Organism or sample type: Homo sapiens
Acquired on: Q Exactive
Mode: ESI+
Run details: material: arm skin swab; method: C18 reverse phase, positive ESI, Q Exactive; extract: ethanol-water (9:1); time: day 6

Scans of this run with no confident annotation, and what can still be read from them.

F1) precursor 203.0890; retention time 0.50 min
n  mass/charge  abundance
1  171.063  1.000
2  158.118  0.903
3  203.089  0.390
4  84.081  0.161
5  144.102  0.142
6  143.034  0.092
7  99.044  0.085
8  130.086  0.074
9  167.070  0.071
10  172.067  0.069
Precursor loses CH4O to 171.063. By mass alone: 84.081 C5H10N+. Often a marker: 84.081 (lysine or pipecolate immonium); isomers are possible.

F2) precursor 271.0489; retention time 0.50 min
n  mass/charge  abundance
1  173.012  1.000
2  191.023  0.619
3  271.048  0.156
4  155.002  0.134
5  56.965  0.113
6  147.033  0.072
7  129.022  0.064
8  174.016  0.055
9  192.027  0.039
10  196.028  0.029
Likely metal adduct ion. Confidence 0.67.

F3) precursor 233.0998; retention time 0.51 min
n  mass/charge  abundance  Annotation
1  233.100  1.000  C8H18NaO6+ (precursor)
2  215.089  0.979  C8H16NaO5+ (loss of H2O)
3  173.081  0.889  C8H13O4+ (loss of H5NaO2)
4  99.044  0.149  C5H7O2+ (loss of C3H11NaO4)
5  101.060  0.134  C5H9O2+ (loss of C3H9NaO4)
6  174.084  0.110
7  171.982  0.088
8  216.092  0.085
9  113.060  0.078  C6H9O2+ (loss of C2H9NaO4)
10  90.948  0.055
Tentative composition C8H18NaO6+. Confidence 0.56.

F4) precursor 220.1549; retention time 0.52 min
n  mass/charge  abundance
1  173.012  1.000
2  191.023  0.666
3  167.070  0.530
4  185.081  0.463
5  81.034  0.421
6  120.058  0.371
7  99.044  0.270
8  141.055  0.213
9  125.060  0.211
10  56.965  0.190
Ion formula C10H22NO4+; adduct and structure open. This scan alone may not settle the call.

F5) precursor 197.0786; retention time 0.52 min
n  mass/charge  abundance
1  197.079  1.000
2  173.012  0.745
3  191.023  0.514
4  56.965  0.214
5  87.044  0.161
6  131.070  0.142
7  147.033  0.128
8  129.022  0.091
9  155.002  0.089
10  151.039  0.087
Tentative composition C8H14NaO4+. This scan alone may not settle the call. Some main peaks are unassigned, so the spectrum may be mixed.

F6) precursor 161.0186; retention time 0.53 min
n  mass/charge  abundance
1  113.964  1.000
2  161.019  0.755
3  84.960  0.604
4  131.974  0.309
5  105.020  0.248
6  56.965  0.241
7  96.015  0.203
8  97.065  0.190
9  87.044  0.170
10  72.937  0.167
No annotation.

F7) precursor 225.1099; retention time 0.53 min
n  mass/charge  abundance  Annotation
1  225.110  1.000  C10H18NaO4+ (precursor)
2  87.044  0.026  C4H7O2+ (loss of C6H11NaO2)
3  99.044  0.025  C5H7O2+ (loss of C5H11NaO2)
4  207.099  0.024  C10H16NaO3+ (loss of H2O)
5  179.070  0.021
6  103.039  0.016  C4H7O3+ (loss of C6H11NaO)
7  191.091  0.016
8  165.054  0.015
9  167.071  0.015
10  109.065  0.014  C7H9O+ (loss of C3H9NaO3)
Ion C10H18NaO4+, likely [M+Na]+ of C10H18O4; structure open. Confidence 0.77.

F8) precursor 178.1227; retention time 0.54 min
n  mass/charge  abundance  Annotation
1  178.123  1.000  C11H16NO+ (precursor)
2  119.049  0.361  C8H7O+ (loss of C3H9N)
3  58.066  0.161  C3H8N+ (loss of C8H8O)
4  105.034  0.134  C7H5O+ (loss of C4H11N)
5  153.050  0.119
6  128.951  0.095
7  91.054  0.094  C7H7+ (loss of C4H9NO)
8  99.044  0.083
9  146.961  0.054
10  73.029  0.053
[M]+ of C11H16NO; a weak lead is trimethyl(phenacyl)azanium, C[N+](C)(C)CC(=O)c1ccccc1 or something close to it. Confidence 0.51.
Chance of each structure for C11H16NO [M]+: trimethyl(phenacyl)azanium, C[N+](C)(C)CC(=O)c1ccccc1 49% | something else 51%

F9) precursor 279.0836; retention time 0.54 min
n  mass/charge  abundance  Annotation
1  279.084  1.000  C12H16NaO6+ (precursor)
2  149.023  0.550  C8H5O3+ (loss of C4H11NaO3)
3  123.044  0.278  C7H7O2+ (loss of C5H9NaO4)
4  103.039  0.165  C4H7O3+ (loss of C8H9NaO3)
5  57.070  0.146  C4H9+
6  113.060  0.140  C6H9O2+ (loss of C6H7NaO4)
7  99.044  0.132  C5H7O2+ (loss of C7H9NaO4)
8  95.049  0.121  C6H7O+ (loss of C6H9NaO5)
9  195.102  0.114  C11H15O3+ (loss of CHNaO3)
10  85.029  0.113  C4H5O2+ (loss of C8H11NaO4)
Tentative composition C12H16NaO6+. Confidence 0.73.
Chance of each structure for C12H16O6 [M+Na]+: phenylglucoside, OCC1OC(Oc2ccccc2)C(O)C(O)C1O 26% | something else 74%

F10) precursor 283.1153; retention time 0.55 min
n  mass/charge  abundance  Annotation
1  283.115  1.000  C12H20NaO6+ (precursor)
2  177.055  0.294  C10H9O3+ (loss of C2H11NaO3)
3  89.060  0.122  C4H9O2+ (loss of C8H11NaO4)
4  193.050  0.110
5  133.086  0.056  C6H13O3+ (loss of C6H7NaO3)
6  205.050  0.054
7  265.071  0.044
8  150.078  0.040
9  239.149  0.039
10  165.054  0.035  C9H9O3+ (loss of C3H11NaO3)
Ion C12H20NaO6+, likely [M+Na]+ of C12H20O6; structure open. Confidence 0.78.

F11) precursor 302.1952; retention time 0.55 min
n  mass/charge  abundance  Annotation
1  302.196  1.000  C15H28NO5+ (precursor)
2  202.107  0.659  C9H16NO4+ (loss of C6H12O)
3  162.076  0.202  C6H12NO4+ (loss of C9H16O)
4  113.035  0.198
5  145.050  0.151  C6H9O4+ (loss of C9H19NO)
6  169.061  0.119
7  143.071  0.079  C7H11O3+ (loss of C8H17NO2)
8  89.024  0.073  C3H5O3+
9  177.055  0.063
10  85.065  0.061  C5H9O+
Tentatively CC1(C)CC(OC(=O)CCC(=O)O)CC(C)(C)N1CCO (C15H27NO5, [M+H]+). This scan alone may not settle the call. Confidence 0.63.
Chance of each structure for C15H27NO5 [M+H]+: CC1(C)CC(OC(=O)CCC(=O)O)CC(C)(C)N1CCO 63% | something else 37%

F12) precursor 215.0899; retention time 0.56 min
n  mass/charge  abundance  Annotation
1  157.086  1.000  C8H13O3+ (loss of C2H2O2)
2  215.090  0.231  C10H15O5+ (precursor)
3  173.012  0.189
4  109.065  0.156  C7H9O+ (loss of C3H6O4)
5  99.044  0.146  C5H7O2+ (loss of C5H8O3)
6  95.049  0.142  C6H7O+ (loss of C4H8O4)
7  191.023  0.117
8  151.076  0.104  C9H11O2+ (loss of CH2O2 + H2O)
9  155.071  0.082  C8H11O3+ (loss of C2H4O2)
10  137.060  0.078  C8H9O2+ (loss of C2H6O3)
Ion C10H15O5+, likely [M+H]+ of C10H14O5; structure open. This scan alone may not settle the call. Confidence 0.73.

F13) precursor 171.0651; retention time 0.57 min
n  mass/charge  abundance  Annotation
1  125.060  1.000  C7H9O2+ (loss of CH2O2)
2  148.977  0.709
3  139.039  0.688  C7H7O3+ (loss of CH4O)
4  95.049  0.667  C6H7O+ (loss of C2H4O3)
5  111.044  0.660  C6H7O2+ (loss of C2H4O2)
6  81.070  0.572  C6H9+ (loss of C2H2O4)
7  153.091  0.427
8  97.065  0.406  C6H9O+ (loss of C2H2O3)
9  89.071  0.380
10  124.076  0.338
Ion C8H11O4+, likely [M+H]+ of C8H10O4; structure open. Confidence 0.80.

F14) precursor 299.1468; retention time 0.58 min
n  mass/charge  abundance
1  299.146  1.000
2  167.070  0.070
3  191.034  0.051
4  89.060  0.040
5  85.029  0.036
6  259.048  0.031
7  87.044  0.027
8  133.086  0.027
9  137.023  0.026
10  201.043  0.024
Tentative composition C13H24NaO6+. This scan alone may not settle the call.

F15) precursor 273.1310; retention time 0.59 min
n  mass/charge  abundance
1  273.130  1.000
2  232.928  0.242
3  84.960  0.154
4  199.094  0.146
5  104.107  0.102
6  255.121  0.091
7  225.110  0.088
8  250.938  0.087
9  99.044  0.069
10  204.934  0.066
Ion formula C11H22NaO6+; adduct and structure open. This scan alone may not settle the call.

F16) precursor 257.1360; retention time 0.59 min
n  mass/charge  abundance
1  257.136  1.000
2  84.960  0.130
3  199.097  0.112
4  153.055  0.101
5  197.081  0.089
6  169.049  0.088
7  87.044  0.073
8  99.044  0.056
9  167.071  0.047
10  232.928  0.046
By mass alone: 87.044 C4H7O2+.

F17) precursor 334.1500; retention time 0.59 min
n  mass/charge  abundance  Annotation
1  137.060  1.000  C8H9O2+ (loss of C6H15NO6)
2  149.060  0.116  C9H9O2+ (loss of C5H15NO6)
3  150.063  0.115
4  138.063  0.096
5  123.044  0.041  C7H7O2+
6  163.039  0.039
7  85.029  0.034
8  225.075  0.027
9  167.070  0.026
10  155.034  0.023
Likely 2-Hydroxy-4-(2-hydroxyethyl)phenyl-beta-D-glucopyranoside, OCCc1ccc(OC2OC(CO)C(O)C(O)C2O)c(O)c1 or a close isomer (C14H20O8, [M+NH4]+). Likely class: Organooxygen compounds. Confidence 0.78.

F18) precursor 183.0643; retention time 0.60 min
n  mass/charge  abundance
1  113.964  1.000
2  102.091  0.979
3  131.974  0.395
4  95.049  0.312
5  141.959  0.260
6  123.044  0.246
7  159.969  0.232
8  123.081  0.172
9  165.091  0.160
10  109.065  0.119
Ion formula C9H11O4+; adduct and structure open. Some main peaks are unassigned, so the spectrum may be mixed.

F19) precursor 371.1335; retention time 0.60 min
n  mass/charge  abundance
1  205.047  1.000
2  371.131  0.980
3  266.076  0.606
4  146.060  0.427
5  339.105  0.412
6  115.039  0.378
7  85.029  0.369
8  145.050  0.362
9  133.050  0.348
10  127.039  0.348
Precursor loses CH4O to 339.105. By mass alone: 115.039 C5H7O3+, 85.029 C4H5O2+.

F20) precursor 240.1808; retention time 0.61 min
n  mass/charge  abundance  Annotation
1  195.123  1.000  C8H19O5+ (loss of C2H7N)
2  89.060  0.537  C4H9O2+ (loss of C6H17NO3)
3  133.086  0.300
4  196.126  0.106
5  177.112  0.064  C8H17O4+ (loss of C2H9NO)
6  107.070  0.051  C4H11O3+ (loss of C6H15NO2)
7  151.097  0.043  C6H15O4+ (loss of C4H11NO)
8  105.034  0.036
9  163.075  0.035
10  90.063  0.023
[M+NH4]+ of C10H22O5, probably 3,6,9,12-Tetraoxatetradecan-1-ol, CCOCCOCCOCCOCCO. Confidence 0.73.
Chance of each structure for C10H22O5 [M+NH4]+: 3,6,9,12-Tetraoxatetradecan-1-ol, CCOCCOCCOCCOCCO 73% | something else 27%

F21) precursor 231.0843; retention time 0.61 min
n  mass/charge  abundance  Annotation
1  231.084  1.000  C8H16NaO6+ (precursor)
2  173.081  0.311  C8H13O4+ (loss of H3NaO2)
3  104.107  0.231
4  153.055  0.206  C8H9O3+ (loss of H7NaO3)
5  126.055  0.146
6  157.050  0.134  C7H9O4+ (loss of CH7NaO2)
7  99.044  0.096  C5H7O2+ (loss of C3H9NaO4)
8  197.081  0.085
9  125.060  0.080  C7H9O2+ (loss of CH7NaO4)
10  199.059  0.066  C7H12NaO5+ (loss of CH4O)
Ion C8H16NaO6+, likely [M+Na]+ of C8H16O6; structure open. This scan alone may not settle the call. Confidence 0.73.

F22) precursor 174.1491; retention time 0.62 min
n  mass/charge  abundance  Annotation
1  115.075  1.000  C6H11O2+ (loss of C3H9N)
2  174.149  0.486  C9H20NO2+ (precursor)
3  99.044  0.372
4  97.065  0.226  C6H9O+ (loss of C3H11NO)
5  74.060  0.189  C3H8NO+ (loss of C6H12O)
6  87.044  0.135  C4H7O2+ (loss of C5H13N)
7  71.050  0.120  C4H7O+ (loss of C5H13NO)
8  139.075  0.113
9  157.086  0.107
10  111.081  0.097  C7H11O+ (loss of C2H9NO)
Tentatively CC1(C)CC(O)CC(C)(C)N1O (C9H19NO2, [M+H]+). Confidence 0.54.
Chance of each structure for C9H19NO2 [M+H]+: CC1(C)CC(O)CC(C)(C)N1O 54% | 3,3,7,7-tetramethyloxazepan-5-ol, CC1(C)CC(O)CC(C)(C)ON1 3% | something else 43%

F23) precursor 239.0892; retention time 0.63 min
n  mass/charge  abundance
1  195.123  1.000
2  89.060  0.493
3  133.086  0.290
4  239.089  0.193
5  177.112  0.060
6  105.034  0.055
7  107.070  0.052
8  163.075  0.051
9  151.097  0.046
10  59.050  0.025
Tentative composition C10H16NaO5+. This scan alone may not settle the call. Some main peaks are unassigned, so the spectrum may be mixed.

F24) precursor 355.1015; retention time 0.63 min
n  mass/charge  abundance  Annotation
1  355.100  1.000  C14H20NaO9+ (precursor)
2  159.065  0.173  C7H11O4+ (loss of C7H9NaO5)
3  192.040  0.163
4  205.047  0.131  C9H10NaO4+ (loss of C5H10O5)
5  193.047  0.108  C8H10NaO4+ (loss of C6H10O5)
6  85.029  0.073  C4H5O2+
7  266.077  0.071
8  73.029  0.066  C3H5O2+
9  194.081  0.065
10  99.044  0.041  C5H7O2+
[M+Na]+ of C14H20O9; a weak lead is Leonuriside A, COc1cc(O)cc(OC)c1OC1OC(CO)C(O)C(O)C1O or something close to it. Likely class: Organooxygen compounds. This scan alone may not settle the call. Confidence 0.52.
Chance of each structure for C14H20O9 [M+Na]+: Leonuriside A, COc1cc(O)cc(OC)c1OC1OC(CO)C(O)C(O)C1O 28% | Koaburaside, COc1cc(OC2OC(CO)C(O)C(O)C2O)cc(OC)c1O 14% | something else 58%

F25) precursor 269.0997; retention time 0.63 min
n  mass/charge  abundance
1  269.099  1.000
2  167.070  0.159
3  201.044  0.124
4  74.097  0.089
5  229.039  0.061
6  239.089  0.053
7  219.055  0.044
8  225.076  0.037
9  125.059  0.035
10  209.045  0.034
Ion C11H18NaO6+, likely [M+Na]+ of C11H18O6; structure open.

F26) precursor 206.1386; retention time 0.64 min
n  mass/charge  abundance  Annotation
1  171.065  1.000
2  113.060  0.832  C6H9O2+ (loss of C3H11NO2)
3  153.091  0.693  C9H13O2+ (loss of 2 H2O + NH3)
4  111.081  0.506  C7H11O+ (loss of C2H9NO3)
5  125.060  0.489  C7H9O2+ (loss of C2H11NO2)
6  171.102  0.295  C9H15O3+ (loss of H2O + NH3)
7  95.049  0.276  C6H7O+ (loss of C3H13NO3)
8  81.070  0.249  C6H9+ (loss of C3H11NO4)
9  83.049  0.229  C5H7O+ (loss of C4H13NO3)
10  105.033  0.144  C7H5O+ (loss of C2H15NO3)
Tentative composition C9H20NO4+. Confidence 0.81.

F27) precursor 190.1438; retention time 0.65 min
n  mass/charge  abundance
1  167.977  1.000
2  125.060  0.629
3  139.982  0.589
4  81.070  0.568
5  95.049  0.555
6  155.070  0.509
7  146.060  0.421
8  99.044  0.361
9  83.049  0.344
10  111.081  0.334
Ion C9H20NO3+, likely [M+NH4]+ of C9H16O3; structure open. Some main peaks are unassigned, so the spectrum may be mixed.

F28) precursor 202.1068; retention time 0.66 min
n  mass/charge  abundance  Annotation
1  155.070  1.000  C8H11O3+ (loss of CH5NO)
2  99.044  0.900  C5H7O2+ (loss of C4H9NO2)
3  137.060  0.757  C8H9O2+ (loss of CH7NO2)
4  95.049  0.594  C6H7O+ (loss of C3H9NO3)
5  141.055  0.553  C7H9O3+ (loss of C2H7NO)
6  86.060  0.510  C4H8NO+ (loss of C5H8O3)
7  84.960  0.491
8  184.097  0.446  C9H14NO3+ (loss of H2O)
9  109.065  0.402  C7H9O+ (loss of C2H7NO3)
10  139.075  0.337  C8H11O2+ (loss of CH5NO2)
[M+H]+ of C9H15NO4, probably 4-(4-oxopentanoylamino)butanoic acid, CC(=O)CCC(=O)NCCCC(=O)O. Confidence 0.71.
Chance of each structure for C9H15NO4 [M+H]+: 4-(4-oxopentanoylamino)butanoic acid, CC(=O)CCC(=O)NCCCC(=O)O 71% | something else 29%

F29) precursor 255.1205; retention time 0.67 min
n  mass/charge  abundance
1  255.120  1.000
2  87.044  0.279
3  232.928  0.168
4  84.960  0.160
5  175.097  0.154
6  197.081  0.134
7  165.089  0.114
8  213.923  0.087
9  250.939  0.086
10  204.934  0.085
Tentative composition C11H20NaO5+. This scan alone may not settle the call.

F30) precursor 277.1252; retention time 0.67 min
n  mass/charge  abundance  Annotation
1  259.115  1.000  C10H20NaO6+ (loss of H2O)
2  277.126  0.733  C10H22NaO7+ (precursor)
3  195.102  0.198
4  235.169  0.168
5  95.049  0.140  C6H7O+ (loss of C4H15NaO6)
6  207.102  0.137
7  225.113  0.118
8  260.119  0.118
9  99.044  0.111  C5H7O2+ (loss of C5H15NaO5)
10  197.117  0.087  C9H18NaO3+ (loss of CH4O4)
Ion C10H22NaO7+, likely [M+Na]+ of C10H22O7; structure open. This scan alone may not settle the call. Confidence 0.81.

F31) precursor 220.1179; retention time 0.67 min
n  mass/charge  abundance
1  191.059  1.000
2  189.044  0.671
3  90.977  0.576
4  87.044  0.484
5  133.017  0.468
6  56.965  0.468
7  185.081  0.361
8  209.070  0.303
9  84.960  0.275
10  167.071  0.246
Tentative composition C9H18NO5+. Some main peaks are unassigned, so the spectrum may be mixed.

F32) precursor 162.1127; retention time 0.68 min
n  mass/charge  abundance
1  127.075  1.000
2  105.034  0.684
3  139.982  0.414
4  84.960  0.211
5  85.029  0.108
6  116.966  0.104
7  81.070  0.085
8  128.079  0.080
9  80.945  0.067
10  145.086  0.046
Ion C7H16NO3+, likely [M+NH4]+ of C7H12O3; structure open. Some main peaks are unassigned, so the spectrum may be mixed.

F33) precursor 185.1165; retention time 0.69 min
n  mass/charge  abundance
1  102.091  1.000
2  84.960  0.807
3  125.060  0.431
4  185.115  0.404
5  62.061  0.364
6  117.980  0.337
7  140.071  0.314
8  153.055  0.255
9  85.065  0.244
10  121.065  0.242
Ion formula C10H17O3+; adduct and structure open. This scan alone may not settle the call. Some main peaks are unassigned, so the spectrum may be mixed.

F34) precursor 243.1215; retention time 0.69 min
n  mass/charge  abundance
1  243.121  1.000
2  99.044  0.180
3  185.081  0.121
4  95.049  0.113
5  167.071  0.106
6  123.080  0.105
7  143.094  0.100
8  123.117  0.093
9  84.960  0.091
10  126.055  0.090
By mass alone: 123.117 C9H15+.
